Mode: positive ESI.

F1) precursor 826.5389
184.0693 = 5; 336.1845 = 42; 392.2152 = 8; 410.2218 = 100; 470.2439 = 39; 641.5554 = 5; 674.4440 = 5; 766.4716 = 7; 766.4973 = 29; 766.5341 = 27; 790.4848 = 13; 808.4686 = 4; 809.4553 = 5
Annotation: Tentatively the lipid PC 40:9;O (C48H78NO9P, [M+H-H2O]+). Estimated probability 0.52. Retention time: 2.8 min.
Annotated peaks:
470.2439 C27H37NO4P+
336.1845 C19H29O3P+•

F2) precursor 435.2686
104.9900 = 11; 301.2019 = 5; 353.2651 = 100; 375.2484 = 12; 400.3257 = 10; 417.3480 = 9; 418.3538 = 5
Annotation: Mass differences fit C2H4O2 to 375.2484. Candidate ion formulas, none certain: C20H39N2O8+ (40% of fragment height). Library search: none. Retention time: 2.6 min.

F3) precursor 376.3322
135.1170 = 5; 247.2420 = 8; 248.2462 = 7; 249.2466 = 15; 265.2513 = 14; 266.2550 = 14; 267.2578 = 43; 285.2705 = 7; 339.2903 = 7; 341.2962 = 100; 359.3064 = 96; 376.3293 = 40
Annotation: Mass differences fit NH3 to 359.3064, H2O + NH3 to 341.2962. No confident formula. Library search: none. Retention time: 2.8 min.

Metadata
Sample origin: Mus musculus
Material: macrophages
Genotype: RAGE knockout
Method: QTOF positive mode
Treatment: palmitate + oleate
Title: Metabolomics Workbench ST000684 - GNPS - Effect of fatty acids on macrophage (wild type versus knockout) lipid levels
